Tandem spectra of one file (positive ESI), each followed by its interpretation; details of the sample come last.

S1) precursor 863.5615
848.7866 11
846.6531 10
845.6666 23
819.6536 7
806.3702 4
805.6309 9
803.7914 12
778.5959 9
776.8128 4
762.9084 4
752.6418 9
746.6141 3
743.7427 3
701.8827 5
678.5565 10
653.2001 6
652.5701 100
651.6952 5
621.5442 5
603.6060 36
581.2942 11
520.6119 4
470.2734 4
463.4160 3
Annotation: Ion formula probably C45H84O13P+. A better scan would help confirm this. Estimated probability 0.72. Retention 49.5 min.
Peak formulas, by exact mass: m/z 603.6060 C41H79O2+ | m/z 621.5442 C39H73O5+

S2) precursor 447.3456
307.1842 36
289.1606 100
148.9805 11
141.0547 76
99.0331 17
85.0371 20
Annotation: Likely formula C28H46O4 ([M+H]+, ion C28H47O4+). Some main peaks are unassigned, so the spectrum may be mixed. Retention 49.6 min.

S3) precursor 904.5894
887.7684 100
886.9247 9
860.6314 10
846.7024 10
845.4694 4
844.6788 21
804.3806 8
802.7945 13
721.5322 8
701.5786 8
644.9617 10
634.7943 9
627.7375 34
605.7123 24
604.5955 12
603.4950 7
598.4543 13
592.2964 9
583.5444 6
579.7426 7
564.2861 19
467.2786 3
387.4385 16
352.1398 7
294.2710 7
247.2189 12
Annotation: Ion formula probably C47H87NO13P+. Some main peaks are unassigned, so the spectrum may be mixed. Retention 49.8 min.

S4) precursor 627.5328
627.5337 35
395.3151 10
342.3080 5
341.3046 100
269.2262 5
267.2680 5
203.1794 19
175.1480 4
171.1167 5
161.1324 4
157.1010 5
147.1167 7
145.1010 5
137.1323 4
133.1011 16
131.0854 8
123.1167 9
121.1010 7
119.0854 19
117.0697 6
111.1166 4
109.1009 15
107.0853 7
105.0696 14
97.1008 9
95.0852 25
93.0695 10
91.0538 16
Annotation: Ion formula probably C41H71O4+. Retention 49.7 min.
Peak formulas, by exact mass: m/z 91.0538 C7H7+ | m/z 93.0695 C7H9+ | m/z 95.0852 C7H11+ | m/z 97.1008 C7H13+ | m/z 105.0696 C8H9+ | m/z 107.0853 C8H11+ | m/z 109.1009 C8H13+ | m/z 111.1166 C8H15+ | m/z 117.0697 C9H9+ | m/z 119.0854 C9H11+ | m/z 121.1010 C9H13+ | m/z 123.1167 C9H15+ | m/z 131.0854 C10H11+ | m/z 133.1011 C10H13+ | m/z 145.1010 C11H13+ | m/z 147.1167 C11H15+ | m/z 157.1010 C12H13+ | m/z 161.1324 C12H17+ | m/z 171.1167 C13H15+ | m/z 175.1480 C13H19+ | m/z 203.1794 C15H23+ | m/z 267.2680 C18H35O+ | m/z 269.2262 C20H29+ | m/z 341.3046 C21H41O3+ | m/z 395.3151 C24H43O4+ | m/z 627.5337 C41H71O4+ precursor

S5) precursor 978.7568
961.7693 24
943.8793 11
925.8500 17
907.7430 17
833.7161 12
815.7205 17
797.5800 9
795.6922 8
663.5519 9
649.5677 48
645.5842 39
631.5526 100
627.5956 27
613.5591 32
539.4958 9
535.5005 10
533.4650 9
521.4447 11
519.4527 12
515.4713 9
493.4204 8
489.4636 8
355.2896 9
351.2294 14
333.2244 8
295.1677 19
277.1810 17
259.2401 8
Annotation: Ion formula probably C57H104NO11+. A better scan would help confirm this. Retention 49.5 min.

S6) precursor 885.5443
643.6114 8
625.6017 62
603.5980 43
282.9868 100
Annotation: Ion formula probably C45H83NaO13P+. A better scan would help confirm this. Retention 49.4 min.

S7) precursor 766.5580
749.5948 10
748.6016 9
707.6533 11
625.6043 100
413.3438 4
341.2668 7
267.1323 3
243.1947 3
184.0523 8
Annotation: Ion formula probably C40H81NO10P+. Retention 49.6 min.

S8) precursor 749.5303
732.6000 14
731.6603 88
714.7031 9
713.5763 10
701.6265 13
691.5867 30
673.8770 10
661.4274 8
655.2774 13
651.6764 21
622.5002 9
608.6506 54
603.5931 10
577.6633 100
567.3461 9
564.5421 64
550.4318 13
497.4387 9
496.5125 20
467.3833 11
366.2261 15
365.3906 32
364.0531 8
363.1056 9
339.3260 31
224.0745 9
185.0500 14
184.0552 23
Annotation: Ion formula probably C40H78O10P+. A better scan would help confirm this. Some main peaks are unassigned, so the spectrum may be mixed. Retention 49.8 min.

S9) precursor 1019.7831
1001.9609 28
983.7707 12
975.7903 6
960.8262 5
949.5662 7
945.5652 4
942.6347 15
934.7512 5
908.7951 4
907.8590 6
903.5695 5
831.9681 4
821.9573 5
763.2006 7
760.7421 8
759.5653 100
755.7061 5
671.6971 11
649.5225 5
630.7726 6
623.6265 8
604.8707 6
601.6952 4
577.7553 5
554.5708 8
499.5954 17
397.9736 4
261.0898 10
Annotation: Ion formula probably C59H107N2O11+. This ion alone may not settle the call. Estimated probability 0.63. Retention 49.5 min.
Peak formulas, by exact mass: m/z 261.0898 C18H13O2+ | m/z 649.5225 C36H73O9+ | m/z 759.5653 C45H77NO8+•

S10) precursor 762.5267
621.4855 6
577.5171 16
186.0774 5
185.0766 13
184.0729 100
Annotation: Likely formula C40H76NO10P ([M+H]+, ion C40H77NO10P+). Class: Glycerophospholipids. Estimated probability 0.96. Retention 49.7 min.
Peak formulas, by exact mass: m/z 184.0729 C5H15NO4P+ | m/z 577.5171 C37H69O4+ (C3H8NO6P lost) | m/z 621.4855 C34H70O7P+ (C6H7NO3 lost)

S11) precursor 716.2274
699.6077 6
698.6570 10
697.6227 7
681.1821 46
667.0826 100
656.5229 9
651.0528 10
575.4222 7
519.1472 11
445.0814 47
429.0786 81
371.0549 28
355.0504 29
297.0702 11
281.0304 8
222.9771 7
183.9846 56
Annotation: Reads as siloxane background ion. A better scan would help confirm this. Estimated probability 0.93. Retention 49.8 min.

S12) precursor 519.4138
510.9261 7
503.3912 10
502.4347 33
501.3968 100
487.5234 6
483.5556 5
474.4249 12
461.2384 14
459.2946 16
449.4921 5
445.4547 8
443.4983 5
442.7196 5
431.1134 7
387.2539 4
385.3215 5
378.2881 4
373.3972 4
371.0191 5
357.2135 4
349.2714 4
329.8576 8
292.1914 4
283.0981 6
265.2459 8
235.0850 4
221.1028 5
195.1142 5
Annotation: Ion formula probably C31H55N2O4+. A better scan would help confirm this. Retention 49.4 min.

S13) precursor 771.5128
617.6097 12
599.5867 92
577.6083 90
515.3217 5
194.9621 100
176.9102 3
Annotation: Ion formula probably C42H76O10P+. A better scan would help confirm this. Some main peaks are unassigned, so the spectrum may be mixed. Retention 49.6 min.

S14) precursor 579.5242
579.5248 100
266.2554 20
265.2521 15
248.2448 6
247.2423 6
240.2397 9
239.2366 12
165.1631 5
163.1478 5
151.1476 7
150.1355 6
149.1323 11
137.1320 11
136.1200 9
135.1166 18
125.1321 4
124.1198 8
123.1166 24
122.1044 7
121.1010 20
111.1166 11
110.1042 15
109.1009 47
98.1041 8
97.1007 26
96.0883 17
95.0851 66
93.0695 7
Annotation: Low-mass fragments fit 165.1631 C12H21+, 163.1478 C12H19+, 151.1476 C11H19+, 149.1323 C11H17+, 137.1320 C10H17+, 135.1166 C10H15+, 125.1321 C9H17+, 123.1166 C9H15+, 121.1010 C9H13+, 111.1166 C8H15+, 109.1009 C8H13+, 97.1007 C7H13+, 95.0851 C7H11+, 93.0695 C7H9+. Tentative formulas, best first: C39H67N2O+ 0.09. Retention 49.6 min.

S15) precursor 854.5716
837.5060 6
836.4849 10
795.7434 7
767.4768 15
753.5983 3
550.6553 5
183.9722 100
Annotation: Ion formula probably C43H85NO13P+. A better scan would help confirm this. Estimated probability 0.72. Retention 49.3 min.
Peak formulas, by exact mass: m/z 183.9722 C2H2NO9+

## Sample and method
Sample origin: Homo sapiens
Acquired on: LTQ Orbitrap Velos
Study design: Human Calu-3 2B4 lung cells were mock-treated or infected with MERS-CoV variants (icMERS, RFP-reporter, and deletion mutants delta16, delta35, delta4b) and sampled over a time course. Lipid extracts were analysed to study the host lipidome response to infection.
Treatment: MERS-CoV delta35 mutant infection
Method: lipidomics, positive mode
Material: Calu-3 2B4 cells
Time: 3 hours
Study: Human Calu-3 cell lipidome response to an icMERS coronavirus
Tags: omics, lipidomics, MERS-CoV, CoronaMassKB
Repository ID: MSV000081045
